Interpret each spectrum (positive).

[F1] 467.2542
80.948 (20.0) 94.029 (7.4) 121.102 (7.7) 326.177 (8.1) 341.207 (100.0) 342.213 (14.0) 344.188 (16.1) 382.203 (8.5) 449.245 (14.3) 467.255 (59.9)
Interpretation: Formula candidates: C27H35N2O5+, score 0.75; C22H40N2NaO5S+, score 0.25. Top candidate: [M+H]+ of C27H34N2O5. Under C27H35N2O5+: main product ions: 449.245 C27H33N2O4+, 382.203 C23H28NO4+, 344.188 C20H26NO4+, 341.207 C17H29N2O5+, 326.177 C20H24NO3+, 121.102 C9H13+, 94.029 C5H4NO+. Mass differences fit H2O to 449.245. It comes off at 4.7 min.

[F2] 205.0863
57.070 (9.6) [C4H9+ loss of C8H4O3] 113.964 (41.2) 131.974 (17.8) 149.024 (100.0) [C8H5O3+ loss of C4H8] 150.026 (6.2) 191.144 (12.9)
Interpretation: Likely Monobutyl phthalate, CCCCOC(=O)c1ccccc1C(=O)O (C12H14O4, [M+H-H2O]+). Class: Benzene and substituted derivatives. It comes off at 4.7 min.
Ranked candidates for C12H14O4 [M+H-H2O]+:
- Monobutyl phthalate, CCCCOC(=O)c1ccccc1C(=O)O, p=0.73
- something else, p=0.27

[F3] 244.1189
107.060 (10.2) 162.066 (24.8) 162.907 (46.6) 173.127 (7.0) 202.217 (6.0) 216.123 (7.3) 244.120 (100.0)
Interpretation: Mass differences fit CO to 216.123. Low-mass fragments fit 107.060 C6H7N2+. It comes off at 6.0 min.

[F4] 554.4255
57.070 (35.9) [C4H9+] 71.086 (25.9) [C5H11+] 73.029 (90.2) [C3H5O2+] 85.102 (11.4) [C6H13+] 89.060 (97.2) [C4H9O2+] 133.086 (57.4) [C6H13O3+] 177.112 (12.1) [C8H17O4+] 327.202 (9.1) [C14H31O8+] 497.279 (100.0) 500.406 (5.7)
Interpretation: C28H60NO9+; most likely C28H56O9 as [M+NH4]+. No structure assigned. It comes off at 5.5 min.
Ranked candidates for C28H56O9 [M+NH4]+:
- CCCCCCCCCCCCCC(=O)OCCOCCOCCOCCOCCOCCOCCO, p=0.25
- something else, p=0.75

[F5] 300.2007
89.060 (100.0) [C4H9O2+] 133.086 (65.8) [C6H13O3+ loss of C6H17NO4] 267.060 (6.9) 283.175 (44.4) [C12H27O7+ loss of NH3]
Interpretation: [M+NH4]+ of C12H26O7; probably Hexaethylene glycol, OCCOCCOCCOCCOCCOCCO or a near isomer. Class: Organooxygen compounds. It comes off at 5.9 min.
Ranked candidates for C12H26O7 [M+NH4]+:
- Hexaethylene glycol, OCCOCCOCCOCCOCCOCCO, p=0.47
- something else, p=0.53

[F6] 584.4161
133.101 (5.7) [C10H13+] 147.117 (6.9) [C11H15+] 161.133 (8.3) [C12H17+] 175.148 (64.8) [C13H19+] 187.148 (25.2) [C14H19+] 257.226 (75.8) [C19H29+] 329.247 (100.0) 330.251 (8.9)
Interpretation: C32H58NO8+; most likely C32H54O8 as [M+NH4]+. No structure assigned. It comes off at 5.1 min.

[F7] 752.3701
69.034 (100.0) [C4H5O+] 83.049 (15.9) [C5H7O+] 87.044 (7.2) [C4H7O2+] 101.060 (5.0) [C5H9O2+] 155.070 (37.4) [C8H11O3+] 169.086 (8.1) [C9H13O3+] 173.081 (4.9) [C8H13O4+] 259.118 (4.2) [C12H19O6+]
Interpretation: C34H58NO17+; most likely C34H54O17 as [M+NH4]+. No structure assigned. Class: Carboxylic acids and derivatives. It comes off at 4.2 min.
Ranked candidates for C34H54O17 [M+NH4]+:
- CCOC(=O)CC(C)OC(=O)CC(C)OC(=O)CC(C)OC(=O)CC(C)OC(=O)CC(C)OC(=O)CC(C)OC(=O)CC(C)OC(=O)CC(C)O (in silico), p=0.21
- something else, p=0.79

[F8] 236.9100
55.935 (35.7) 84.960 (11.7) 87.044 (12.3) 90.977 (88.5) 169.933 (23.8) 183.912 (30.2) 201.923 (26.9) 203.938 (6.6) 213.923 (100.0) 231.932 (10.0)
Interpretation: Likely inorganic or metal-containing ion. It comes off at 8.8 min.

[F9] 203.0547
55.055 (9.5) [C4H7+ loss of C4H4O6] 60.045 (8.5) 69.034 (35.5) [C4H5O+ loss of C4H6O5] 83.049 (69.8) [C5H7O+ loss of C3H4O5] 84.044 (9.1) 84.960 (13.4) 93.034 (10.6) [C6H5O+ loss of C2H6O5] 102.971 (9.1) 111.044 (100.0) [C6H7O2+ loss of C2H4O4] 125.097 (10.9)
Interpretation: C8H11O6+; most likely C8H10O6 as [M+H]+. No structure assigned. It comes off at 9.5 min.

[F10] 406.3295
57.070 (6.5) [C4H9+] 71.086 (9.7) [C5H11+] 89.060 (18.5) 109.101 (5.7) [C8H13+] 195.124 (6.1) 360.324 (81.5) [C22H43NNaO+ loss of CH2O2] 361.330 (8.8) 365.178 (8.0) 390.366 (6.2) 406.329 (100.0) [C23H45NNaO3+ precursor]
Interpretation: C23H45NNaO3+; most likely C23H45NO3 as [M+Na]+. No structure assigned. Class: Carboxylic acids and derivatives. This ion alone may not settle the call. It comes off at 5.7 min.

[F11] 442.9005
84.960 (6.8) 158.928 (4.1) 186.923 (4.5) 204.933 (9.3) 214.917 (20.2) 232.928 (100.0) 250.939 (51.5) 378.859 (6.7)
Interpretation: Likely inorganic or metal-containing ion. It comes off at 8.4 min.

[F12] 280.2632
57.070 (36.5) [C4H9+] 67.055 (49.3) [C5H7+] 69.070 (63.8) [C5H9+] 81.070 (97.6) [C6H9+ loss of C12H25NO] 83.086 (54.3) [C6H11+ loss of C12H23NO] 95.086 (100.0) [C7H11+ loss of C11H23NO] 109.101 (80.2) [C8H13+ loss of C10H21NO] 123.117 (38.1) [C9H15+ loss of C9H19NO] 245.227 (48.4) [C18H29+ loss of H2O + NH3] 263.237 (48.9) [C18H31O+ loss of NH3]
Interpretation: A weak lead: FA 18:2 amide, C18H33NO, [M+H]+. It comes off at 4.6 min.

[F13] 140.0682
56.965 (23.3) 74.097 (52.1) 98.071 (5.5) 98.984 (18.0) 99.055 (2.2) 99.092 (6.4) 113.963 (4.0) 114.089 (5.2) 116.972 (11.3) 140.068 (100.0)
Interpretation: Not annotated. It comes off at 4.2 min.

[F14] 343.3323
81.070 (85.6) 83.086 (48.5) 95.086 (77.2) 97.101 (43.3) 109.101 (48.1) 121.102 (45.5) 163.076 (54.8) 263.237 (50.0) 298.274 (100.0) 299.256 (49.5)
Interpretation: Mass differences fit C2H7N to 298.274. Low-mass fragments fit 121.102 C9H13+, 109.101 C8H13+, 97.101 C7H13+, 95.086 C7H11+, 83.086 C6H11+, 81.070 C6H9+. It comes off at 4.6 min.

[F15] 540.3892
87.044 (6.1) [C4H7O2+] 133.086 (6.2) 161.133 (9.0) [C12H17+] 175.148 (66.4) [C13H19+] 187.148 (22.4) [C14H19+] 257.226 (77.3) [C19H29+] 258.230 (7.8) 267.210 (6.5) [C20H27+] 329.247 (100.0) 330.250 (12.0)
Interpretation: The ion is C30H54NO7+. Class: Prenol lipids. It comes off at 5.2 min.

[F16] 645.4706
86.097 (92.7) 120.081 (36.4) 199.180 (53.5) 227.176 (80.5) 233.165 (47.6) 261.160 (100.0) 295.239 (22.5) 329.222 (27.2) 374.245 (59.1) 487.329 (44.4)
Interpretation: Low-mass fragments fit 120.081 C8H10N+, 86.097 C5H12N+. Commonly read as 120.081 (phenylalanine immonium), 86.097 (leucine or isoleucine immonium), though other structures fit. It comes off at 4.6 min.

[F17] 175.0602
69.034 (60.8) [C4H5O+ loss of C3H6O4] 83.049 (42.2) [C5H7O+ loss of C2H4O4] 85.029 (21.2) [C4H5O2+ loss of C3H6O3] 87.044 (27.5) [C4H7O2+ loss of C3H4O3] 92.900 (32.7) 125.003 (44.8) 129.055 (22.0) [C6H9O3+ loss of CH2O2] 133.927 (42.0) 147.065 (31.0) [C6H11O4+ loss of CO] 151.938 (100.0)
Interpretation: The ion is C7H11O5+. It comes off at 9.4 min.
Ranked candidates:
- O=COC1COC2C(O)COC12 as [M+H]+, p=0.29
- O=COC(CO)C1OCC(O)C1O as [M+H-H2O]+, p=0.06
- [2-(3,4-dihydroxyoxolan-2-yl)-2-hydroxyethyl] formate, O=COCC(O)C1OCC(O)C1O as [M+H-H2O]+, p=0.03
- something else, p=0.62

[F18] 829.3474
195.063 (67.3) [C8H12NaO4+] 209.079 (28.4) [C9H14NaO4+] 213.073 (21.1) [C8H14NaO5+] 281.099 (100.0) [C12H18NaO6+] 295.115 (40.9) [C13H20NaO6+] 299.110 (18.9) [C12H20NaO7+] 367.137 (40.8) [C16H24NaO8+] 381.152 (25.0) [C17H26NaO8+] 467.187 (16.2) [C21H32NaO10+] 471.183 (14.6) [C20H32NaO11+]
Interpretation: Tentative composition C37H58NaO19+. It comes off at 4.2 min.

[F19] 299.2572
57.070 (44.4) [C4H9+] 69.070 (74.9) [C5H9+] 71.086 (50.0) [C5H11+] 81.070 (85.4) [C6H9+] 83.086 (86.2) [C6H11+] 95.086 (100.0) [C7H11+] 97.101 (82.2) [C7H13+] 109.101 (65.1) [C8H13+ loss of C10H22O3] 123.117 (39.1) [C9H15+ loss of C9H20O3] 245.226 (44.4) [C18H29+ loss of 3 H2O]
Interpretation: C18H35O3+; most likely C18H34O3 as [M+H]+. No structure assigned. Class: Fatty Acyls. It comes off at 5.0 min.
Ranked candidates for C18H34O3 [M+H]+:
- 9-Oxooctadecanoic acid, CCCCCCCCCC(=O)CCCCCCCC(=O)O, p=0.30
- 10-Oxooctadecanoic acid, CCCCCCCCC(=O)CCCCCCCCC(=O)O, p=0.05
- FA 18:1+1O, CCCCCCCCC1OC1CCCCCCCC(=O)O, p=0.04
- something else, p=0.61

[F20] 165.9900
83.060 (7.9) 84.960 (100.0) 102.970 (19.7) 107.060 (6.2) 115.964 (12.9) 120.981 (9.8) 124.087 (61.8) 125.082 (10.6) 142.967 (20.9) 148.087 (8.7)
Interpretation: Likely inorganic or metal-containing ion. This scan alone may not settle the call. It comes off at 8.3 min.

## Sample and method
Source given for the study: environmental samples
Mass spectrometer: Q Exactive
Preparation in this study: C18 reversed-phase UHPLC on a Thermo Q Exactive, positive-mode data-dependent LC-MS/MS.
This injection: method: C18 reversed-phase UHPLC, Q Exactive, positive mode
Data set: EMP 500 Metabolomics
